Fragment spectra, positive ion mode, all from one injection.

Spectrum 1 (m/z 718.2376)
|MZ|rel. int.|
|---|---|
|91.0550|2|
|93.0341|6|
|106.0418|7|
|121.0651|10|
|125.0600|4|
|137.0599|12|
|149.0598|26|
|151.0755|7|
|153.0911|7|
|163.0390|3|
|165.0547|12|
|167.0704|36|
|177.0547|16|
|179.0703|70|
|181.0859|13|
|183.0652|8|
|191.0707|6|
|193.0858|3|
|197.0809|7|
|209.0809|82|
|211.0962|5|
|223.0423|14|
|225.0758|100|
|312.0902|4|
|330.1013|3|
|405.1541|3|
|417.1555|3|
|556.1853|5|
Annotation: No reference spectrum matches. Tentative formulas, best first: C25H45NNaO21+ 0.11. Fragments with one fitting formula: 121.0651 C8H9O+, 93.0341 C6H5O+. Energy setting: 27.5.

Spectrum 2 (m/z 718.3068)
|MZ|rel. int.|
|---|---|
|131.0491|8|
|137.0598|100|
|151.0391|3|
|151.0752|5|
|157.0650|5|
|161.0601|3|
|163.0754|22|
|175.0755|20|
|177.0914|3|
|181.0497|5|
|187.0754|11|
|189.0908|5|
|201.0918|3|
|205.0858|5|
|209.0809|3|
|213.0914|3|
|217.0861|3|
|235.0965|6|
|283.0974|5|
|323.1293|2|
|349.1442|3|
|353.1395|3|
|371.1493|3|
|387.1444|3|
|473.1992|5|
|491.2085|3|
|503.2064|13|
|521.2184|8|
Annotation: Assigned ions: 175.0755 C11H11O2+, 163.0754 C10H11O2+, 137.0598 C8H9O2+. Best ion formula, uncertain: C36H48NO14+. Confidence 0.51. Energy setting: 27.5.

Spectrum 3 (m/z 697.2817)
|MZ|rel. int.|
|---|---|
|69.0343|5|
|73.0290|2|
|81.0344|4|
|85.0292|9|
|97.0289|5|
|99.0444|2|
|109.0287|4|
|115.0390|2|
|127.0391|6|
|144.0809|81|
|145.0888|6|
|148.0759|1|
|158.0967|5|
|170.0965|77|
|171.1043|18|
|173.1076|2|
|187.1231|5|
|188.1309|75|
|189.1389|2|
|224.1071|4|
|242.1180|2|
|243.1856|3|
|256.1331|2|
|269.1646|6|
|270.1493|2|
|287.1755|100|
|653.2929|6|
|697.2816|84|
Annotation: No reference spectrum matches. Tentative formulas, best first: C32H45N2O15+ 0.48. Fragments with one fitting formula: 170.0965 C12H12N+, 144.0809 C10H10N+, 127.0391 C6H7O3+. Energy setting: 27.5.

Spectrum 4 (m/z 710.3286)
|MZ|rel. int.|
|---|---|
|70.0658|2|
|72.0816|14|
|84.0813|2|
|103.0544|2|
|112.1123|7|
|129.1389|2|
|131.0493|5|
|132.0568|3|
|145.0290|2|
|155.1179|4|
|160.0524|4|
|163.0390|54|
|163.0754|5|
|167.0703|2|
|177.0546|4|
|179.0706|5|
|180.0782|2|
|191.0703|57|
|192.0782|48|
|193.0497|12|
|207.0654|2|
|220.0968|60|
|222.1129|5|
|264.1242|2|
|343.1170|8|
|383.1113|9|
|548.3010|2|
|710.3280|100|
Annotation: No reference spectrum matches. Tentative formulas, best first: C37H48N3O11+ 0.11. Fragments with one fitting formula: 155.1179 C8H15N2O+, 112.1123 C7H14N+. Energy setting: 27.5.

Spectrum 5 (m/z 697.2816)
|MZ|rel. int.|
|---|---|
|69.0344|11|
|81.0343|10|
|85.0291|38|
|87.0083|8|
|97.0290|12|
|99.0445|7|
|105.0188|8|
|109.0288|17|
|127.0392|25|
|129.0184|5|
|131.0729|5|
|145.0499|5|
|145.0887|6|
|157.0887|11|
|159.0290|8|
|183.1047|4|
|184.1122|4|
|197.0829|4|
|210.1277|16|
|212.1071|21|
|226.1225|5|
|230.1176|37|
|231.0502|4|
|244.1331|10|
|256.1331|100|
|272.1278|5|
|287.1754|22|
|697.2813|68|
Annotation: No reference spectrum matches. Tentative formulas, best first: C32H45N2O15+ 0.50. Fragments with one fitting formula: 159.0290 C6H7O5+, 127.0392 C6H7O3+, 109.0288 C6H5O2+, 105.0188 C3H5O4+, 99.0445 C5H7O2+, 97.0290 C5H5O2+, 87.0083 C3H3O3+, 85.0291 C4H5O2+. Energy setting: 27.5.

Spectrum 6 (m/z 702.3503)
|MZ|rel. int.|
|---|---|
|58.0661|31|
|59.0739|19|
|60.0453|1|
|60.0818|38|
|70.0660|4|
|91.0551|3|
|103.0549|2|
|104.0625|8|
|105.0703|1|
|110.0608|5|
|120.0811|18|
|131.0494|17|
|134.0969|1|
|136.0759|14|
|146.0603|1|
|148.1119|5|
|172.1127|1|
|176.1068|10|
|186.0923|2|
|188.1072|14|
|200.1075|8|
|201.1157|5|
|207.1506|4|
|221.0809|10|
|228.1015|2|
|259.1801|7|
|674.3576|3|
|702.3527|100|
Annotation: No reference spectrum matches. No confident formula. Fragments with one fitting formula: 148.1119 C10H14N+, 136.0759 C8H10NO+, 120.0811 C8H10N+, 110.0608 C6H8NO+, 103.0549 C8H7+. Often a marker: 136.0759 (tyrosine immonium), 120.0811 (phenylalanine immonium); isomers are possible. Energy setting: 27.5.

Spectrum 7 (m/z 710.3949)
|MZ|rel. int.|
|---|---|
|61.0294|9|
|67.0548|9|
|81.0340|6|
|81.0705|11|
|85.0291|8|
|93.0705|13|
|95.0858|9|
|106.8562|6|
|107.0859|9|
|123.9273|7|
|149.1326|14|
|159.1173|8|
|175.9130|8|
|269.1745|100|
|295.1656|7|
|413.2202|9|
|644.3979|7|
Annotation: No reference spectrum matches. No confident formula. Fragments with one fitting formula: 159.1173 C12H15+, 149.1326 C11H17+, 107.0859 C8H11+, 95.0858 C7H11+, 93.0705 C7H9+, 85.0291 C4H5O2+, 81.0705 C6H9+, 67.0548 C5H7+. Energy setting: 27.5.

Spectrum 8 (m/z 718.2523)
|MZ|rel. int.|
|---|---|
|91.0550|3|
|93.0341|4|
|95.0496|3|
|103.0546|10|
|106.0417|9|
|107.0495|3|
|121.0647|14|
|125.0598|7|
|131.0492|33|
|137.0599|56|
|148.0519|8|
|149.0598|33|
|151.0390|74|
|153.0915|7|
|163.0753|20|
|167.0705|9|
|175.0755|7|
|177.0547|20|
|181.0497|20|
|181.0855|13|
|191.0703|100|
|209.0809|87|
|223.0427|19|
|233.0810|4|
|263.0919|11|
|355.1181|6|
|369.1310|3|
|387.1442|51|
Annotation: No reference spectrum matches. No confident formula. Fragments with one fitting formula: 153.0915 C9H13O2+, 125.0598 C7H9O2+, 121.0647 C8H9O+, 103.0546 C8H7+. Energy setting: 27.5.

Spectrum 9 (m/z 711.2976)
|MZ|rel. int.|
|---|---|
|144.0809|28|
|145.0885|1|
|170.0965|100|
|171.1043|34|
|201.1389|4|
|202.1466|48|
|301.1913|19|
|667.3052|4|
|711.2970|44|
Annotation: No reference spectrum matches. Tentative formulas, best first: C33H47N2O15+ 0.24. Fragments with one fitting formula: 170.0965 C12H12N+, 144.0809 C10H10N+. Energy setting: 27.5.

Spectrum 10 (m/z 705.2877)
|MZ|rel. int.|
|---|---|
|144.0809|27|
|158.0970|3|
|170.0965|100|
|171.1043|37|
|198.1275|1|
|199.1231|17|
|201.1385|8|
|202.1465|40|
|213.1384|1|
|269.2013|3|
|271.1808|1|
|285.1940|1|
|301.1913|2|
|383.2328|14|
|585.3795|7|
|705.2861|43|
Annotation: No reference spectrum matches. No confident formula. Fragments with one fitting formula: 170.0965 C12H12N+, 144.0809 C10H10N+. Energy setting: 27.5.

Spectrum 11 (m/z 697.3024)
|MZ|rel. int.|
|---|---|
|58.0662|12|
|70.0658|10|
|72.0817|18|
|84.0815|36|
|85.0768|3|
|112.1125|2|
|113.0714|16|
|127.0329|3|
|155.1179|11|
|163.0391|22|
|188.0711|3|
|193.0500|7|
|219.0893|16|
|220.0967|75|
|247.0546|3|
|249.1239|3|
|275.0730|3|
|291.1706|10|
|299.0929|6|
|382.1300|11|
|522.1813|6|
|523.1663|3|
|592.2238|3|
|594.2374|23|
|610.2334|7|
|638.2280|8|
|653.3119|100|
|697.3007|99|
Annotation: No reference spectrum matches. No confident formula. Precursor loses CO2 to 653.3119. Fragments with one fitting formula: 155.1179 C8H15N2O+, 113.0714 C5H9N2O+, 70.0658 C4H8N+. Energy setting: 27.5.

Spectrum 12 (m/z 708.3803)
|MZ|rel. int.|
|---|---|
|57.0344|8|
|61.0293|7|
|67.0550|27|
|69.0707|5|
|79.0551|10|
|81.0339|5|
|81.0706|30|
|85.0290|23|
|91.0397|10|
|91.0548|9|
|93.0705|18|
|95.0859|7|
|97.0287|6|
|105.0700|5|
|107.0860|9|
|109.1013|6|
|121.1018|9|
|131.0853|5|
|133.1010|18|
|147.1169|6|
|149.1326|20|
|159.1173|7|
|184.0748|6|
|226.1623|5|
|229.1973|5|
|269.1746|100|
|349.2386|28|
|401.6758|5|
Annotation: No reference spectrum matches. Tentative formulas, best first: C33H58NO15+ 0.77. If right, neutral C33H54O15, [M+NH4]+. If C33H58NO15+: main product ions: 269.1746 C15H25O4+, 81.0706 C6H9+. Energy setting: 27.5.

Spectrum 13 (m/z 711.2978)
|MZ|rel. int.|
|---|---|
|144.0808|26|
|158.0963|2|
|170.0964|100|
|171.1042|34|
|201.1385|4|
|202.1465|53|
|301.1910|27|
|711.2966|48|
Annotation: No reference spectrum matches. Tentative formulas, best first: C33H47N2O15+ 0.21. Fragments with one fitting formula: 170.0964 C12H12N+, 144.0808 C10H10N+. Energy setting: 27.5.

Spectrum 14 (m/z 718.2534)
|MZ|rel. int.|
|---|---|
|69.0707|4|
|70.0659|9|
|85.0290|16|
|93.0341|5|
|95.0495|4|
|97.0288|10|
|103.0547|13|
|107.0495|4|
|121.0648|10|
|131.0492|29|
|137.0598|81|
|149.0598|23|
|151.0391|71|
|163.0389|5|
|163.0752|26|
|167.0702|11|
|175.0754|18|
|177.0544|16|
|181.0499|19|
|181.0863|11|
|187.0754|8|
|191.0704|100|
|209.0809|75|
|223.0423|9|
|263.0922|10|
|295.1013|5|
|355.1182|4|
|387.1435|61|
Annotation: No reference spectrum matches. Tentative formulas, best first: C31H44NO18+ 0.22; C29H45NNaO18+ 0.18. Fragments with one fitting formula: 121.0648 C8H9O+, 103.0547 C8H7+, 97.0288 C5H5O2+, 93.0341 C6H5O+, 85.0290 C4H5O2+. Energy setting: 27.5.

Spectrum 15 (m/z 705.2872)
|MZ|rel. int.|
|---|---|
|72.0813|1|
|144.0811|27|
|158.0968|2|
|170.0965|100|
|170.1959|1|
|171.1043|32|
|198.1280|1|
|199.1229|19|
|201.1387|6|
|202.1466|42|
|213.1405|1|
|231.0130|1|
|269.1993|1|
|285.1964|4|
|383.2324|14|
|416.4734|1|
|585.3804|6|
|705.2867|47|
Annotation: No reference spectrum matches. Tentative formulas, best first: C34H45N2O14+ 0.24. Fragments with one fitting formula: 170.0965 C12H12N+, 144.0811 C10H10N+. Energy setting: 27.5.

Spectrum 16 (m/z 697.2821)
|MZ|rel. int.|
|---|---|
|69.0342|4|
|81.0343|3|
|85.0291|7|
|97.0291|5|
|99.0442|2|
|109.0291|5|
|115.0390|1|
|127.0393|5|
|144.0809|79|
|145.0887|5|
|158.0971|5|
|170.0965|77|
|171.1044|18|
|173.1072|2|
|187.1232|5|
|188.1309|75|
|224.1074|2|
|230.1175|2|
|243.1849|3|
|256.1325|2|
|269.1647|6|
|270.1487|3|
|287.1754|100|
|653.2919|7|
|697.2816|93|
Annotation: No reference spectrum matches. Tentative formulas, best first: C32H45N2O15+ 0.53. If C32H45N2O15+: main product ions: 287.1754 C17H23N2O2+, 170.0965 C12H12N+, 144.0809 C10H10N+. Energy setting: 27.5.

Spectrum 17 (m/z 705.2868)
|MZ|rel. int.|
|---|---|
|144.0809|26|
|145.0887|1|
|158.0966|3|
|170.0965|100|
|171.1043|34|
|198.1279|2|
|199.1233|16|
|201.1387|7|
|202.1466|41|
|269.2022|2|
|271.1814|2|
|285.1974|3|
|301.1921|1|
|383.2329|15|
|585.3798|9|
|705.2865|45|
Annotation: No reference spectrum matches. Tentative formulas, best first: C34H45N2O14+ 0.20. Fragments with one fitting formula: 170.0965 C12H12N+, 144.0809 C10H10N+. Energy setting: 27.5.

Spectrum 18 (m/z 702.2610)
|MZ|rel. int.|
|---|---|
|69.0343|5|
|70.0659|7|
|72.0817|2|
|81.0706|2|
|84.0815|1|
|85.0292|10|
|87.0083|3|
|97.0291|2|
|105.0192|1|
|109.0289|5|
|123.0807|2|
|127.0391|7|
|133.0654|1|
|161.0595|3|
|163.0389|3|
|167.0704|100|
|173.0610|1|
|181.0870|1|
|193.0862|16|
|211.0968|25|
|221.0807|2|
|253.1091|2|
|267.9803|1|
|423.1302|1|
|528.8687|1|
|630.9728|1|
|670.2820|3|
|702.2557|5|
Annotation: Fragments: 211.0968 C11H15O4+, 193.0862 C11H13O3+, 167.0704 C9H11O3+, 85.0292 C4H5O2+. Ion C31H44NO17+, likely [M+NH4]+ of C31H40O17; structure open. Confidence 0.90. Energy setting: 27.5.

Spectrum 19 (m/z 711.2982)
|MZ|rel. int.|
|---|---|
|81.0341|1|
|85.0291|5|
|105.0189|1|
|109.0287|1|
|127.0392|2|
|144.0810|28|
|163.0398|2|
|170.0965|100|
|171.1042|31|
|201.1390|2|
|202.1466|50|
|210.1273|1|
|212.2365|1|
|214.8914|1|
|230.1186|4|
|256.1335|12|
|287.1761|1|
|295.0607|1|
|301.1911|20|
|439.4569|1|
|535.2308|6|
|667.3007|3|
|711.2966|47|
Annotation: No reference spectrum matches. Tentative formulas, best first: C33H47N2O15+ 0.11. Fragments with one fitting formula: 170.0965 C12H12N+, 144.0810 C10H10N+. Energy setting: 27.5.

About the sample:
Species named by the depositors: Selaginella moellendorffii
Mass spectrometer: Q Exactive
Dataset: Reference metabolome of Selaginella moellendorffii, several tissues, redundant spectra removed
